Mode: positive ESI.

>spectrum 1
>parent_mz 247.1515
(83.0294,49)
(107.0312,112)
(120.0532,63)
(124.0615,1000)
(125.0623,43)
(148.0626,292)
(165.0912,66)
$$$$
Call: No formula scored well. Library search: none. It comes off at 440 s.

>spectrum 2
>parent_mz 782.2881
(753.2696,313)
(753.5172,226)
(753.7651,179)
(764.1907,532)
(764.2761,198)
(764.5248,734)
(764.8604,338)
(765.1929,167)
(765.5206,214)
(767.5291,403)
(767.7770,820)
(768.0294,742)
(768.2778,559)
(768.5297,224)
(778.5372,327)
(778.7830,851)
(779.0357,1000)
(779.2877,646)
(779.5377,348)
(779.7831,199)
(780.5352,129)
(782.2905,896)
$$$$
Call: Mass differences fit H2O to 764.2761. No formula scored well. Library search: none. It comes off at 449 s.

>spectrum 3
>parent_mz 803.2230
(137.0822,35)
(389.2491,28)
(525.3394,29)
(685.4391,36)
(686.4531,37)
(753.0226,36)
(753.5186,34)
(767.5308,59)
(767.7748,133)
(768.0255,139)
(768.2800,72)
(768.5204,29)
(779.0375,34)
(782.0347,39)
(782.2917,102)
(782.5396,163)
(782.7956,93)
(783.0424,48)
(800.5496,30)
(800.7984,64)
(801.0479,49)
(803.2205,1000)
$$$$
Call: Fragments with one fitting formula: 137.0822 C6H9N4+. No formula scored well. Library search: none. It comes off at 506 s.

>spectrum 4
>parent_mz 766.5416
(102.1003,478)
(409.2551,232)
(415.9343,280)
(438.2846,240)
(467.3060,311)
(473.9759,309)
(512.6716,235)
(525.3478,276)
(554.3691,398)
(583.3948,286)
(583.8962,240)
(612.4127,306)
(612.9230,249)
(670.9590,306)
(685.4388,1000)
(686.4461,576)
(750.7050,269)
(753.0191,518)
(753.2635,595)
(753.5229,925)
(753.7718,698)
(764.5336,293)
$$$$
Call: Ion formula probably C43H77NO8P+. Some main peaks are unassigned, so the spectrum may be mixed. It comes off at 533 s.

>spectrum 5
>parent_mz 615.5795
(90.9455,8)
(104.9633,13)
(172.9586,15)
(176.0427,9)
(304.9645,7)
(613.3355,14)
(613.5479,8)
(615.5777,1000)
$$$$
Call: Likely inorganic or metal-containing ion. It comes off at 539 s.

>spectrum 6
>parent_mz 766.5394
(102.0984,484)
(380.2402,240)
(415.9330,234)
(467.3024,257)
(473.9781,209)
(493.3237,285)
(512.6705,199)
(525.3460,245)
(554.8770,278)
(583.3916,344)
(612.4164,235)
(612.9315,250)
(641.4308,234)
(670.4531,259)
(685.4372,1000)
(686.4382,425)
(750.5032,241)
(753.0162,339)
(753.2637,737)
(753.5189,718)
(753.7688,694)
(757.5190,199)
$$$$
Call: Ion formula probably C43H77NO8P+. Some main peaks are unassigned, so the spectrum may be mixed. It comes off at 540 s.

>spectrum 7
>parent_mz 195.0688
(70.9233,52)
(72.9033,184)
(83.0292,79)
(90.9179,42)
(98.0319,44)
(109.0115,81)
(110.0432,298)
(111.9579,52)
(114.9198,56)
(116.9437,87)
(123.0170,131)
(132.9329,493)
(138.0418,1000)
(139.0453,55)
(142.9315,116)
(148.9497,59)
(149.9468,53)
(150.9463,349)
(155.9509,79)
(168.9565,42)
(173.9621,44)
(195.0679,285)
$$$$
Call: Likely inorganic or metal-containing ion. This scan alone may not settle the call. It comes off at 566 s.

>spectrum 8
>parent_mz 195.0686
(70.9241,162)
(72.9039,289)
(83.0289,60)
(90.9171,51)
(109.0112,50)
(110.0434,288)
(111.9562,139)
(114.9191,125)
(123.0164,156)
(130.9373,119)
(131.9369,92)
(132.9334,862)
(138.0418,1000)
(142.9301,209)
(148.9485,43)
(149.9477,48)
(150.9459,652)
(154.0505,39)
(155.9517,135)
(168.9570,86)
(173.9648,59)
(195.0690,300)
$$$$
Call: Likely inorganic or metal-containing ion. It comes off at 567 s.

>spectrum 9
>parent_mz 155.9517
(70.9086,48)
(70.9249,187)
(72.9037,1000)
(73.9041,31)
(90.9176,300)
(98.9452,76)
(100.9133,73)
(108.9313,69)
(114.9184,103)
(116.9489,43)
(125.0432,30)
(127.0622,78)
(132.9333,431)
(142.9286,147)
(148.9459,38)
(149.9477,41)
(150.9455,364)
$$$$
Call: Likely inorganic or metal-containing ion. It comes off at 567 s.

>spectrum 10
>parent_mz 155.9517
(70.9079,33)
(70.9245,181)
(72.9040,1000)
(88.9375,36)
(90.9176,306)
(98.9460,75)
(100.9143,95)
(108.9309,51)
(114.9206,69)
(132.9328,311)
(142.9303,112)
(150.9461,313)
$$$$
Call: Likely inorganic or metal-containing ion. It comes off at 568 s.

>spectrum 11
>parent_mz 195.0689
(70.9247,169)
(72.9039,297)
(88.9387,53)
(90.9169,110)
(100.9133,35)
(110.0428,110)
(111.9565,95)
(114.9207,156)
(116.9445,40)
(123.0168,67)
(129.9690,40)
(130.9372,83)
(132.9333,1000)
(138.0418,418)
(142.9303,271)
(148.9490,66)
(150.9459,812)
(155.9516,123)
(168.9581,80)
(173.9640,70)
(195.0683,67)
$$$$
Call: Likely inorganic or metal-containing ion. It comes off at 569 s.

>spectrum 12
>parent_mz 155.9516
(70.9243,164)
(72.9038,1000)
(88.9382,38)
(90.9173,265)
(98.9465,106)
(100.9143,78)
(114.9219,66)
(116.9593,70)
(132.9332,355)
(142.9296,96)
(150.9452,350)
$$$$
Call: Likely inorganic or metal-containing ion. It comes off at 570 s.

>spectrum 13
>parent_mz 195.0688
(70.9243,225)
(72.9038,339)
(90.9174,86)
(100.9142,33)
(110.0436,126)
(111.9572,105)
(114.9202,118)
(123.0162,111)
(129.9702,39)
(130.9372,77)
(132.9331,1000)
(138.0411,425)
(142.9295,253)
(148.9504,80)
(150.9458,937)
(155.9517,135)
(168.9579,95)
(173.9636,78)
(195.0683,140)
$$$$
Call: Likely inorganic or metal-containing ion. It comes off at 571 s.

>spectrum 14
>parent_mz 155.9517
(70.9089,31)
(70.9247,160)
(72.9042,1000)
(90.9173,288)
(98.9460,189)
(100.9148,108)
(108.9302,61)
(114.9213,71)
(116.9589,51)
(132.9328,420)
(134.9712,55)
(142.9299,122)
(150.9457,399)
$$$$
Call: Likely inorganic or metal-containing ion. It comes off at 572 s.

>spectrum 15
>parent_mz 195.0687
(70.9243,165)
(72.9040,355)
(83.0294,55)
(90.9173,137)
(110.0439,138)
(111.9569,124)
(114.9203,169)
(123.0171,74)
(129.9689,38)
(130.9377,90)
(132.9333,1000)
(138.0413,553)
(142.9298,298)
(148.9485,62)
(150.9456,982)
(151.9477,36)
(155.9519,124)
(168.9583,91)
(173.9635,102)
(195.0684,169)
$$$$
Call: Likely inorganic or metal-containing ion. It comes off at 572 s.

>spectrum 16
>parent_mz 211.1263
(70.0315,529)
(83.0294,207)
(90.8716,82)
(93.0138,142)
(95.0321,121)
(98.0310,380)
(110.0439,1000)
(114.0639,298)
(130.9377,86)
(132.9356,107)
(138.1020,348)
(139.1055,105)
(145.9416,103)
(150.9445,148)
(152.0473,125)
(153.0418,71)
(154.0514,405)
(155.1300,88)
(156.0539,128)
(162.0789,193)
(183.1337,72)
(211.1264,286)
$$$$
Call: No formula scored well. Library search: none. It comes off at 579 s.

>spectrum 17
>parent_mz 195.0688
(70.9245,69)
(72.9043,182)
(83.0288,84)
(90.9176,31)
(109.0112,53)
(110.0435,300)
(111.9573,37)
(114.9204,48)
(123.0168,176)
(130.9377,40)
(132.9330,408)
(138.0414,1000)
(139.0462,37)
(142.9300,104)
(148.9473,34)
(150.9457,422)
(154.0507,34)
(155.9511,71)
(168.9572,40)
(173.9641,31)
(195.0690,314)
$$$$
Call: Likely inorganic or metal-containing ion. This scan alone may not settle the call. It comes off at 580 s.

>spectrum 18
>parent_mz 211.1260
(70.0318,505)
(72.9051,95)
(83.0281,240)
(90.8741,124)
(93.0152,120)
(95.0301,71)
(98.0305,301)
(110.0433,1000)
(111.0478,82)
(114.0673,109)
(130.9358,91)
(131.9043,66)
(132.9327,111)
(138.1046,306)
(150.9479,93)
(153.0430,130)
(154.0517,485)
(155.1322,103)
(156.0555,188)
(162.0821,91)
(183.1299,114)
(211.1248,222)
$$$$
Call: No formula scored well. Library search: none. It comes off at 581 s.

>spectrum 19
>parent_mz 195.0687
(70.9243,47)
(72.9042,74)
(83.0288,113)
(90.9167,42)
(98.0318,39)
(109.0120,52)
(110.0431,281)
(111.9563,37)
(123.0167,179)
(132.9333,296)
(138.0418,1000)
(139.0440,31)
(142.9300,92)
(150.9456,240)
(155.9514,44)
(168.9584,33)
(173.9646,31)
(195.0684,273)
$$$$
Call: Likely inorganic or metal-containing ion. It comes off at 583 s.

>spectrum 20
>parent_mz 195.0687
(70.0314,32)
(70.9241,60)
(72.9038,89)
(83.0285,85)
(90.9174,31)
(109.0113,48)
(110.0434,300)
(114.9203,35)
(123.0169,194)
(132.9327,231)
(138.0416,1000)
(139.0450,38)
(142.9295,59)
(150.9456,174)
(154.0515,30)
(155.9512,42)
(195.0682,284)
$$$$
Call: Likely inorganic or metal-containing ion. This scan alone may not settle the call. It comes off at 585 s.

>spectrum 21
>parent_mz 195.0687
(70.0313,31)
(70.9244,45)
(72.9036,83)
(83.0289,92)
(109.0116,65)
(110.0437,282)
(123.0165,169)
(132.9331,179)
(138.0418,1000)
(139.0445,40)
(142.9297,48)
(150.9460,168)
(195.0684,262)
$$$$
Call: Likely inorganic or metal-containing ion. This scan alone may not settle the call. It comes off at 586 s.

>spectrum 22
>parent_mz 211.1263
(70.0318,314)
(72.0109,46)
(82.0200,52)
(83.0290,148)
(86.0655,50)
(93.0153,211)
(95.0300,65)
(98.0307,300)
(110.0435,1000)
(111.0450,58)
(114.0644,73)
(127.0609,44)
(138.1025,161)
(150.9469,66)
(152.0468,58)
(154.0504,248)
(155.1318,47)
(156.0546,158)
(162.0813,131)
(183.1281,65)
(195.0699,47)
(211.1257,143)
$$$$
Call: No formula scored well. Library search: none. It comes off at 587 s.

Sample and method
Source: Paenibacillus
Mass spectrometer: impact HD
This injection: medium: Nutrient Broth; material: bacterial culture extract; treatment: coffee extract; time: 48 h
Data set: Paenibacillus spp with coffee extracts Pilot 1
Tags: Paenibacillus, Coffee
MassIVE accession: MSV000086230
